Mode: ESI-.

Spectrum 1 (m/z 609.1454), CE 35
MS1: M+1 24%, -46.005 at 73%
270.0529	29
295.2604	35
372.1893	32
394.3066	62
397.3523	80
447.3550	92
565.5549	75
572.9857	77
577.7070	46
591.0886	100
Composition C27H29O16-; not identified further. Some main peaks are unassigned, so the spectrum may be mixed. Retention 3942 s.

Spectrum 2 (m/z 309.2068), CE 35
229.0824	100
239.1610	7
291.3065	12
Best ion formula, uncertain: C18H29O4-. Some main peaks are unassigned, so the spectrum may be mixed. The spectrum may be mixed. Retention 3955 s.

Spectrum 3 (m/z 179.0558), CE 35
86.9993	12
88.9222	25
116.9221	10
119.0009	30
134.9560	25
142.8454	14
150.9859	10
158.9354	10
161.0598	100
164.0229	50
Best ion formula, uncertain: C6H11O6-. This scan alone may not settle the call. Some main peaks are unassigned, so the spectrum may be mixed. The spectrum may be mixed. Retention 3956 s.

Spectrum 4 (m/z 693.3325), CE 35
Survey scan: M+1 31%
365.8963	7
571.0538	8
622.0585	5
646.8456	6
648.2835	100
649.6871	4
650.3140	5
No confident formula. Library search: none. Retention 3969 s.

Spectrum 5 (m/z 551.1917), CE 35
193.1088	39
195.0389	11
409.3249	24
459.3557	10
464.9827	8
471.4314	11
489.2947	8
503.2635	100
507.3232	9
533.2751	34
Best ion formula, uncertain: C30H31O10-. Some main peaks are unassigned, so the spectrum may be mixed. Retention 3971 s.

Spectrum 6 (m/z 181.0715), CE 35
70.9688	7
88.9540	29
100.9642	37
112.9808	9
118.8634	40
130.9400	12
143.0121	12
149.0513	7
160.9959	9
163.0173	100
Best ion formula, uncertain: C6H13O6-. This scan alone may not settle the call. Some main peaks are unassigned, so the spectrum may be mixed. The spectrum may be mixed. Retention 3972 s.

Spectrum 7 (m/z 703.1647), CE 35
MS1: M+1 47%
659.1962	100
Ranked ion formulas (unconfirmed): C28H35N2O17S-, score 0.34. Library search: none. Retention 3975 s.

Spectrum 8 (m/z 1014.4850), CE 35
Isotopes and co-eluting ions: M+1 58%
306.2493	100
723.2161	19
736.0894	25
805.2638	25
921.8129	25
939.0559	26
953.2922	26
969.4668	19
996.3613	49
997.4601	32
Neutral losses: NH3 to 997.4601, CH3NO to 969.4668. No confident formula. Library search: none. Retention 3990 s.

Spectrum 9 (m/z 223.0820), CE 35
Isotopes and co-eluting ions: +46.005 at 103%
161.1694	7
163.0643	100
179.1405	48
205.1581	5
Best ion formula, uncertain: C8H15O7-. Some main peaks are unassigned, so the spectrum may be mixed. Retention 3996 s.

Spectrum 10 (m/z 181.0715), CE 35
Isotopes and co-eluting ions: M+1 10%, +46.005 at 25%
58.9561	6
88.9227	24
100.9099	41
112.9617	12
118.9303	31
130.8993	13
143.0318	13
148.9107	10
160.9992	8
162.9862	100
Best ion formula, uncertain: C6H13O6-. This scan alone may not settle the call. Some main peaks are unassigned, so the spectrum may be mixed. Retention 4008 s.

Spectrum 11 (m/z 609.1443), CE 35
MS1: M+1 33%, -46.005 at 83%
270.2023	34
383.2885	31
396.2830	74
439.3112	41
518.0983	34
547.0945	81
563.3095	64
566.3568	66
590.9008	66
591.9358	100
Best ion formula, uncertain: C27H29O16-. This scan alone may not settle the call. Some main peaks are unassigned, so the spectrum may be mixed. Retention 4011 s.

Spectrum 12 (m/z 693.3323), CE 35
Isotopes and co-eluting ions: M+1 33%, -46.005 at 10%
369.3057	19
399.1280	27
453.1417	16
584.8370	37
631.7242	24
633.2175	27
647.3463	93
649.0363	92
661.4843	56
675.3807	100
Best ion formula, uncertain: C32H53O16-. This scan alone may not settle the call. Some main peaks are unassigned, so the spectrum may be mixed. Retention 4016 s.

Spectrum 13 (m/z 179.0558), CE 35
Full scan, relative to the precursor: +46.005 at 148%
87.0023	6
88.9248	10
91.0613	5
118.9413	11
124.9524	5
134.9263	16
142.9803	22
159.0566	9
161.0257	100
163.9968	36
Best ion formula, uncertain: C6H11O6-. This scan alone may not settle the call. Some main peaks are unassigned, so the spectrum may be mixed. Retention 4021 s.

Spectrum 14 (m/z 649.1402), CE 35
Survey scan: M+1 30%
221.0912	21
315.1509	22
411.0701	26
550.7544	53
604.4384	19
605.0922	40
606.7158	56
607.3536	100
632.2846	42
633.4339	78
Best ion formula, uncertain: C29H29O17-. Some main peaks are unassigned, so the spectrum may be mixed. Retention 4022 s.

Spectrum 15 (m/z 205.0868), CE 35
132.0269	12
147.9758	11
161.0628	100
C12H13O3-; most likely C12H14O3 as [M-H]-. No structure assigned. Some main peaks are unassigned, so the spectrum may be mixed. Retention 4035 s.

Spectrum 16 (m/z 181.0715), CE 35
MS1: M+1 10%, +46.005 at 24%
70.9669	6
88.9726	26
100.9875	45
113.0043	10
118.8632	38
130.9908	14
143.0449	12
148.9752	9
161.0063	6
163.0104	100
Best ion formula, uncertain: C6H13O6-. This scan alone may not settle the call. Some main peaks are unassigned, so the spectrum may be mixed. Retention 4039 s.

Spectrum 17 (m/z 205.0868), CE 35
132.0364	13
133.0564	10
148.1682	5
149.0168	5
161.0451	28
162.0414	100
Best ion formula, uncertain: C12H13O3-. Some main peaks are unassigned, so the spectrum may be mixed. The spectrum may be mixed. Retention 4052 s.

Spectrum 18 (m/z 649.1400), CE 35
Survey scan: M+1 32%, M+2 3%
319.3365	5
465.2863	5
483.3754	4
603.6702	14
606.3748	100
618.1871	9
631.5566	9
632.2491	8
Best ion formula, uncertain: C29H29O17-. This scan alone may not settle the call. Some main peaks are unassigned, so the spectrum may be mixed. Retention 4055 s.

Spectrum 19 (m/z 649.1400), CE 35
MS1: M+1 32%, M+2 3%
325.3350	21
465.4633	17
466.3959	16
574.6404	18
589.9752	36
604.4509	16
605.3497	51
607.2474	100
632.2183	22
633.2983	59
Best ion formula, uncertain: C29H29O17-. This scan alone may not settle the call. Some main peaks are unassigned, so the spectrum may be mixed. Retention 4056 s.

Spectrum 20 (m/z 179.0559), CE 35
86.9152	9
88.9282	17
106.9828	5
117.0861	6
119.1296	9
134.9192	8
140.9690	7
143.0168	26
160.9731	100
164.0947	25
Best ion formula, uncertain: C6H11O6-. This scan alone may not settle the call. Some main peaks are unassigned, so the spectrum may be mixed. The spectrum may be mixed. Retention 4056 s.

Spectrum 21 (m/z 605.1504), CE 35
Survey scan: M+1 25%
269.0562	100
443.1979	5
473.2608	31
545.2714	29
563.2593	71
Composition C28H29O15-; not identified further. This scan alone may not settle the call. Some main peaks are unassigned, so the spectrum may be mixed. Retention 4057 s.

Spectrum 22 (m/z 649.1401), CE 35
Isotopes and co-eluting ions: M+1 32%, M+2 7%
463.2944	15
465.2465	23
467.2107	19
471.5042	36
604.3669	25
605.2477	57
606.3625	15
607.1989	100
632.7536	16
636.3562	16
Best ion formula, uncertain: C29H29O17-. This scan alone may not settle the call. Some main peaks are unassigned, so the spectrum may be mixed. Retention 4058 s.

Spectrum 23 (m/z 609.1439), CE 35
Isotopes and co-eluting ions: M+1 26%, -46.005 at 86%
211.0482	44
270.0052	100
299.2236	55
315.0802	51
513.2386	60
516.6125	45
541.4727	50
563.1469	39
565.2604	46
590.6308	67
Best ion formula, uncertain: C27H29O16-. This scan alone may not settle the call. Some main peaks are unassigned, so the spectrum may be mixed. Retention 4059 s.

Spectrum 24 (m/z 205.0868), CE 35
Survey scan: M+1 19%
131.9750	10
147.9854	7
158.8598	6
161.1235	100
Best ion formula, uncertain: C12H13O3-. Some main peaks are unassigned, so the spectrum may be mixed. Retention 4068 s.

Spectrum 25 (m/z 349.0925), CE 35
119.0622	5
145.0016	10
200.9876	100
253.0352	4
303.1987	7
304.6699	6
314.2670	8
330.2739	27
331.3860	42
Best ion formula, uncertain: C17H17O8-. This scan alone may not settle the call. Some main peaks are unassigned, so the spectrum may be mixed. Retention 4069 s.

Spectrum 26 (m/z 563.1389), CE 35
269.0526	100	C8H13O10-
431.2444	21
[M-H]- of C26H28O14; a weak lead is Apiin, O=c1cc(-c2ccc(O)cc2)oc2cc(OC3OC(CO)C(O)C(O)C3OC3OCC(O)(CO)C3O)cc(O)c12 or something close to it. This scan alone may not settle the call. The spectrum may be mixed. Retention 4072 s.
Chance of each structure for C26H28O14 [M-H]-: 21% Apiin, O=c1cc(-c2ccc(O)cc2)oc2cc(OC3OC(CO)C(O)C(O)C3OC3OCC(O)(CO)C3O)cc(O)c12; 3% lucidin 3-O-beta-primveroside, O=C1c2ccccc2C(=O)c2c1cc(OC1OC(COC3OCC(O)C(O)C3O)C(O)C(O)C1O)c(CO)c2O; 76% other

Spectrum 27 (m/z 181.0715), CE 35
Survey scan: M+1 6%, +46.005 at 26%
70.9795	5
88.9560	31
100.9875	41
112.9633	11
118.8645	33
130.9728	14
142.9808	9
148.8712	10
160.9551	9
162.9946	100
Composition C6H13O6-; not identified further. Some main peaks are unassigned, so the spectrum may be mixed. Retention 4075 s.

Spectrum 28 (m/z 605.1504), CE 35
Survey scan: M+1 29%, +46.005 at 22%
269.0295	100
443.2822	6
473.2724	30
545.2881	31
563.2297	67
Best ion formula, uncertain: C28H29O15-. Some main peaks are unassigned, so the spectrum may be mixed. Retention 4089 s.

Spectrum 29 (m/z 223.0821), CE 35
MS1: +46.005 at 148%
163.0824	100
Best ion formula, uncertain: C8H15O7-. This scan alone may not settle the call. Retention 4094 s.

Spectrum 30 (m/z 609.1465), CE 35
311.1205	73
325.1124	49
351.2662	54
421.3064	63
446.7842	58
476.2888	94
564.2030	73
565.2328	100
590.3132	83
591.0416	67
Best ion formula, uncertain: C27H29O16-. Some main peaks are unassigned, so the spectrum may be mixed. The spectrum may be mixed. Retention 4105 s.

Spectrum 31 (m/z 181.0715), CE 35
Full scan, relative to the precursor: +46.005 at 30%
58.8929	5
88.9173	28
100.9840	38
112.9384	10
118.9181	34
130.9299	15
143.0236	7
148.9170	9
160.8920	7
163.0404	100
Best ion formula, uncertain: C6H13O6-. Some main peaks are unassigned, so the spectrum may be mixed. Retention 4109 s.

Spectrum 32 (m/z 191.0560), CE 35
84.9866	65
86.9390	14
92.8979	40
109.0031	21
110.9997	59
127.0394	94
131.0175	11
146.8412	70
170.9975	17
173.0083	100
C7H11O6-; most likely C7H12O6 as [M-H]-. No structure assigned. Some main peaks are unassigned, so the spectrum may be mixed. Retention 4110 s.

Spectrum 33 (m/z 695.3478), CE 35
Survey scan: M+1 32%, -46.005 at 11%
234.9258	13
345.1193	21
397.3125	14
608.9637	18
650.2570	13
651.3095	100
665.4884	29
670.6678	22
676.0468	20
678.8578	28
Ranked ion formulas (unconfirmed): C27H60N4O10PS2-, score 0.11. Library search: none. Retention 4119 s.

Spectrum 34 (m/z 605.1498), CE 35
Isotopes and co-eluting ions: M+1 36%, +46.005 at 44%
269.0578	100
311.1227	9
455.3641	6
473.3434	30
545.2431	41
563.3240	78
Best ion formula, uncertain: C28H29O15-. This scan alone may not settle the call. Some main peaks are unassigned, so the spectrum may be mixed. Retention 4123 s.

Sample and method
Listed for the study as a whole: Petroselinum crispum, blank sample
Mass spectrometer: LTQ-FT (Thermo Fisher Scientific)
This injection: treatment: cultivation shelf grown; organism: Petroselinum crispum; cultivar: Paramount; tissue: shoot
Title: LC-MS analysis of parsley
